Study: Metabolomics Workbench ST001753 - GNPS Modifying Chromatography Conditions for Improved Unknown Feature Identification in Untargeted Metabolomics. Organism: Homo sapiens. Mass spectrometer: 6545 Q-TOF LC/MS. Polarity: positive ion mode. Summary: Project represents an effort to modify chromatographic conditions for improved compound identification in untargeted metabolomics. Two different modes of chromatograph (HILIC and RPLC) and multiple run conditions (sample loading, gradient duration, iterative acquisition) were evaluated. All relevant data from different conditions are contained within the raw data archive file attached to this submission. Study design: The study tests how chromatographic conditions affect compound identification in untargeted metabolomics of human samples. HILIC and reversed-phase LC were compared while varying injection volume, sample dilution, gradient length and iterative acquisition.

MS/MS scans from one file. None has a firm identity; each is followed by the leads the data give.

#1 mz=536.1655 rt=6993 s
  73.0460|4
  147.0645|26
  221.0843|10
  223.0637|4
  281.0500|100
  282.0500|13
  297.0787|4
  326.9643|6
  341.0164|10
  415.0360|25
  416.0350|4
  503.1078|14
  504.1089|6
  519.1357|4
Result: Reads as siloxane background ion. Confidence 0.95.

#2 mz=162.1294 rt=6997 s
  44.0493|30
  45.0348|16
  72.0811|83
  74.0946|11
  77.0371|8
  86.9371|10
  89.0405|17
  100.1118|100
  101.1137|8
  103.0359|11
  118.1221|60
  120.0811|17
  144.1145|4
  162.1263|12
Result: Precursor loses C3H6 to 120.0811. By mass alone: 120.0811 C8H10N+, 100.1118 C6H14N+, 44.0493 C2H6N+.

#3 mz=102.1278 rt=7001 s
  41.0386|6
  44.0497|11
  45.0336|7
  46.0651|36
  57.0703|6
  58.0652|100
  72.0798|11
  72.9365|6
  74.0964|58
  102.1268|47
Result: [M+H]+ of C6H15N, probably Triethylamine, CCN(CC)CC. Confidence 0.80.
Assigned peaks: 41.0386: C3H5+ (loss of C3H11N) | 44.0497: C2H6N+ (loss of C4H10) | 46.0651: C2H8N+ (loss of C4H8) | 57.0703: C4H9+ (loss of C2H7N) | 58.0652: C3H8N+ (loss of C3H8) | 72.0798: C4H10N+ (loss of C2H6) | 74.0964: C4H12N+ (loss of C2H4) | 102.1268: C6H16N+ (precursor)
Chance of each structure for C6H15N [M+H]+: Triethylamine, CCN(CC)CC: 0.80 | not listed: 0.20

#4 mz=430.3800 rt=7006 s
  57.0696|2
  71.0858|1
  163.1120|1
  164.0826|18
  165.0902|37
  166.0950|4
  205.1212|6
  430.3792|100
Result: By mass alone: 57.0696 C4H9+. Tentative formulas, best first: C25H53NO2P+ 0.15. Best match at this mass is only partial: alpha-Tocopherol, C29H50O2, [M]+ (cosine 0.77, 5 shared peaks).

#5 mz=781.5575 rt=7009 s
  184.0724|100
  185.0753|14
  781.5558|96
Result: Lipid PC 36:5 (C44H78NO8P, [M+H]+); chains and positions are not fixed. The selected precursor is its M+1 isotope peak. Confidence 0.91.

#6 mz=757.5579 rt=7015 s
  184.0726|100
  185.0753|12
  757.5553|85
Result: Likely the lipid PC 34:3 (C42H78NO8P, [M+H]+). The selected precursor is its M+1 isotope peak. Confidence 0.85.

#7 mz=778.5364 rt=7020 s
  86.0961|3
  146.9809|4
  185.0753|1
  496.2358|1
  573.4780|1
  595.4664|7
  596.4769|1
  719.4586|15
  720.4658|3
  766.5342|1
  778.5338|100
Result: Likely the lipid PC 34:3 (C42H78NO8P, [M+Na]+). Another ion of the same compound would help confirm this. Confidence 0.87.
Assigned peaks: 86.0961: C5H12N+ | 146.9809: C2H5NaO4P+ | 719.4586: C39H69NaO8P+ (loss of C3H9N) | 720.4658: C39H70NaO8P+• | 778.5338: C42H78NNaO8P+ (precursor)

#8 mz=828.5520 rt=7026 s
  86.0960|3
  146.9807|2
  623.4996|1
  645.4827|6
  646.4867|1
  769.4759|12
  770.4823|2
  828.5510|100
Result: Likely formula C46H80NO8P ([M+Na]+, ion C46H80NNaO8P+). Confidence 0.88.
Assigned peaks: 86.0960: C5H12N+ | 146.9807: C2H5NaO4P+ | 769.4759: C43H71NaO8P+ (loss of C3H9N) | 770.4823: C43H72NaO8P+• | 828.5510: C46H80NNaO8P+ (precursor)

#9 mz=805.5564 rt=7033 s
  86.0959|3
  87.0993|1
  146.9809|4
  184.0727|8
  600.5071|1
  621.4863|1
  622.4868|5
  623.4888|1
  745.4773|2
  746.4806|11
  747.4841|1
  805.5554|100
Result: Tentatively the lipid PC 36:4 (C44H80NO8P, [M+Na]+). The selected precursor is its M+1 isotope peak. Confidence 0.53.

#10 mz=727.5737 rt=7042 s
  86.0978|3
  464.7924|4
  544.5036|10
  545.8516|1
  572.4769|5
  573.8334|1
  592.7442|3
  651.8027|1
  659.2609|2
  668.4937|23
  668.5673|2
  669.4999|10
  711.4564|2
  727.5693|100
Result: Tentatively the lipid SM 34:0;O2 (C39H81N2O6P, [M+Na]+). Confidence 0.56.
Assigned peaks: 544.5036: C34H67NNaO2+ | 668.4937: C36H72NNaO6P+ (loss of C3H9N) | 668.5673: C38H80NNaO4P+ (loss of CHNO2) | 727.5693: C39H81N2NaO6P+ (precursor)

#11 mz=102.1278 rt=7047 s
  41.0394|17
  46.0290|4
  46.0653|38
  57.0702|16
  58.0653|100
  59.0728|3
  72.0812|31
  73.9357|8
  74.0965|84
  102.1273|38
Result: [M+H]+ of C6H15N, probably Triethylamine, CCN(CC)CC. Confidence 0.80.
Assigned peaks: 41.0394: C3H5+ (loss of C3H11N) | 46.0653: C2H8N+ (loss of C4H8) | 57.0702: C4H9+ (loss of C2H7N) | 58.0653: C3H8N+ (loss of C3H8) | 72.0812: C4H10N+ (loss of C2H6) | 74.0965: C4H12N+ (loss of C2H4) | 102.1273: C6H16N+ (precursor)
Chance of each structure for C6H15N [M+H]+: Triethylamine, CCN(CC)CC: 0.80 | not listed: 0.20

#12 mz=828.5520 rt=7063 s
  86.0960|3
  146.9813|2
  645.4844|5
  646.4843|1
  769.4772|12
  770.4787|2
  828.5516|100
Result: Likely formula C46H80NO8P ([M+Na]+, ion C46H80NNaO8P+). Class: Glycerophospholipids. Confidence 0.88.
Assigned peaks: 86.0960: C5H12N+ | 146.9813: C2H5NaO4P+ | 769.4772: C43H71NaO8P+ (loss of C3H9N) | 828.5516: C46H80NNaO8P+ (precursor)

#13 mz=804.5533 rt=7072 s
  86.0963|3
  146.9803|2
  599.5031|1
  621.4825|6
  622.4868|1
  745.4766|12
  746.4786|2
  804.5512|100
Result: Likely formula C44H80NO8P ([M+Na]+, ion C44H80NNaO8P+). Confidence 0.71.
Assigned peaks: 86.0963: C5H12N+ | 599.5031: C39H67O4+ | 745.4766: C41H71NaO8P+ (loss of C3H9N) | 804.5512: C44H80NNaO8P+ (precursor)

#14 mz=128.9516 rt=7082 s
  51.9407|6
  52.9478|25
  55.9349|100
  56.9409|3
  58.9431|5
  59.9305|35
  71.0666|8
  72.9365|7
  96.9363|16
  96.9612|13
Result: Reads as inorganic or metal-containing ion. Confidence 0.80.

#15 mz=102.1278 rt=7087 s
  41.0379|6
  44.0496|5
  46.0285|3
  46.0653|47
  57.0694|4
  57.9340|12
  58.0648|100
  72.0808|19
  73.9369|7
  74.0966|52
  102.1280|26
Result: [M+H]+ of C6H15N, probably Triethylamine, CCN(CC)CC. Class: Organonitrogen compounds. Confidence 0.80.
Assigned peaks: 41.0379: C3H5+ (loss of C3H11N) | 44.0496: C2H6N+ (loss of C4H10) | 46.0653: C2H8N+ (loss of C4H8) | 58.0648: C3H8N+ (loss of C3H8) | 72.0808: C4H10N+ (loss of C2H6) | 74.0966: C4H12N+ (loss of C2H4) | 102.1280: C6H16N+ (precursor)
Chance of each structure for C6H15N [M+H]+: Triethylamine, CCN(CC)CC: 0.80 | not listed: 0.20

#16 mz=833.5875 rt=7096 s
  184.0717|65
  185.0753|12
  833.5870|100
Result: Likely the lipid PC 40:7 (C48H82NO8P, [M+H]+). The selected precursor is its M+1 isotope peak. Confidence 0.86.

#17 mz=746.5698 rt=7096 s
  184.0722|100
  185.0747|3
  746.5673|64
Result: Likely formula C41H80NO8P ([M+H]+, ion C41H81NO8P+). Class: Glycerophospholipids. Confidence 0.93.
Assigned peaks: 184.0722: C5H15NO4P+ | 746.5673: C41H81NO8P+ (precursor)

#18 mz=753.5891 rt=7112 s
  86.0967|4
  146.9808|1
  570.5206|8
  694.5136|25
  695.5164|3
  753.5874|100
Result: Likely the lipid SM 36:1;O2 (C41H83N2O6P, [M+Na]+). Confidence 0.88.
Assigned peaks: 86.0967: C5H12N+ | 146.9808: C2H5NaO4P+ | 694.5136: C38H74NNaO6P+ (loss of C3H9N) | 753.5874: C41H83N2NaO6P+ (precursor)

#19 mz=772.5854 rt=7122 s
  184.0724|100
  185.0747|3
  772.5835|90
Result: Likely formula C43H82NO8P ([M+H]+, ion C43H83NO8P+). A better scan would help confirm this. Confidence 0.91.
Assigned peaks: 184.0724: C5H15NO4P+ | 772.5835: C43H83NO8P+ (precursor)

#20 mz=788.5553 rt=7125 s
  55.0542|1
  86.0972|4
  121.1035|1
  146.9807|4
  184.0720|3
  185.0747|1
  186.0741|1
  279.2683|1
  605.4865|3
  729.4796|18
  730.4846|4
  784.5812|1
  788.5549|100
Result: Likely the lipid PC O-36:5 (C44H80NO7P, [M+Na]+). Confidence 0.87.
Assigned peaks: 146.9807: C2H5NaO4P+ | 186.0741: C6H13NNaO4+ | 279.2683: C19H35O+ | 729.4796: C41H71NaO7P+ (loss of C3H9N) | 788.5549: C44H80NNaO7P+ (precursor)

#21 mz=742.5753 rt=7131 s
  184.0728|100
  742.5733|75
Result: Likely formula C42H80NO7P ([M+H]+, ion C42H81NO7P+). A better scan would help confirm this. Confidence 0.91.
Assigned peaks: 184.0728: C5H15NO4P+ | 742.5733: C42H81NO7P+ (precursor)

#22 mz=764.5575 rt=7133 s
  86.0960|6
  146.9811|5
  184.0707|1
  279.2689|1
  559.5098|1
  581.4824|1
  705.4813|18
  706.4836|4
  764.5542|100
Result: Ion formula probably C42H80NNaO7P+. Confidence 0.57.
Assigned peaks: 86.0960: C5H12N+ | 146.9811: C2H5NaO4P+ | 705.4813: C39H71NaO7P+ (loss of C3H9N) | 764.5542: C42H80NNaO7P+ (precursor)

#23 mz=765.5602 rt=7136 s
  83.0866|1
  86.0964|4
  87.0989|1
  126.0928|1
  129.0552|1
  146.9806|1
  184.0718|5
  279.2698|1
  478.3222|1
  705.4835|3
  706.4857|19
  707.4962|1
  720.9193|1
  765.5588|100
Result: Precursor loses C3H9N to 706.4857. By mass alone: 129.0552 C6H9O3+, 86.0964 C5H12N+.

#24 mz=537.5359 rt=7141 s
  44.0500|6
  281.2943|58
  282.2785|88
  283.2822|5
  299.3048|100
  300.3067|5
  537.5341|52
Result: Tentatively N-[2-(hexadecanoylamino)ethyl]hexadecanamide, CCCCCCCCCCCCCCCC(=O)NCCNC(=O)CCCCCCCCCCCCCCC or a related isomer (C34H68N2O2, [M+H]+). Confidence 0.67.
Assigned peaks: 44.0500: C2H6N+ | 281.2943: C18H37N2+ | 282.2785: C18H36NO+ | 299.3048: C18H39N2O+ | 537.5341: C34H69N2O2+ (precursor)
Chance of each structure for C34H68N2O2 [M+H]+: N-[2-(hexadecanoylamino)ethyl]hexadecanamide, CCCCCCCCCCCCCCCC(=O)NCCNC(=O)CCCCCCCCCCCCCCC: 0.67 | not listed: 0.33

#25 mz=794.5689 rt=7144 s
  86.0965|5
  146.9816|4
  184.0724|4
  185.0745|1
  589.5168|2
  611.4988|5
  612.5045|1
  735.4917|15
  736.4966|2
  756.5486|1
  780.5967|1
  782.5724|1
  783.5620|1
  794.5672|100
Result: Ion formula probably C43H82NNaO8P+. Confidence 0.67.
Assigned peaks: 86.0965: C5H12N+ | 146.9816: C2H5NaO4P+ | 735.4917: C40H73NaO8P+ (loss of C3H9N) | 794.5672: C43H82NNaO8P+ (precursor)

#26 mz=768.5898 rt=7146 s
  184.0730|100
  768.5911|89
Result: The ion is C44H83NO7P+. Class: Glycerophospholipids. Confidence 0.99.
Assigned peaks: 184.0730: C5H15NO4P+ | 768.5911: C44H83NO7P+ (precursor)

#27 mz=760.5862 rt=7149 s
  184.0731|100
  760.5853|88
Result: Likely formula C42H82NO8P ([M+H]+, ion C42H83NO8P+). Confidence 0.91.
Assigned peaks: 184.0731: C5H15NO4P+ | 760.5853: C42H83NO8P+ (precursor)

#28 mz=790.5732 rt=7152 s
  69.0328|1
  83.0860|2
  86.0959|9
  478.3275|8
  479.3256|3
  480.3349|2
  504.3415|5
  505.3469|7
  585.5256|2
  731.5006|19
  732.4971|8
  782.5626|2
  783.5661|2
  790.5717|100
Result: Likely the lipid PC O-36:4 (C44H82NO7P, [M+Na]+). Confidence 0.74.
Assigned peaks: 69.0328: C4H5O+ | 83.0860: C6H11+ | 86.0959: C5H12N+ | 731.5006: C41H73NaO7P+ (loss of C3H9N) | 790.5717: C44H82NNaO7P+ (precursor)

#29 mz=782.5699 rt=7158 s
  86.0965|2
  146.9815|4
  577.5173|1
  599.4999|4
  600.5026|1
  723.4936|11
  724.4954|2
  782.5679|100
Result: Ion formula probably C42H82NNaO8P+. Confidence 0.85.
Assigned peaks: 86.0965: C5H12N+ | 146.9815: C2H5NaO4P+ | 723.4936: C39H73NaO8P+ (loss of C3H9N) | 782.5679: C42H82NNaO8P+ (precursor)
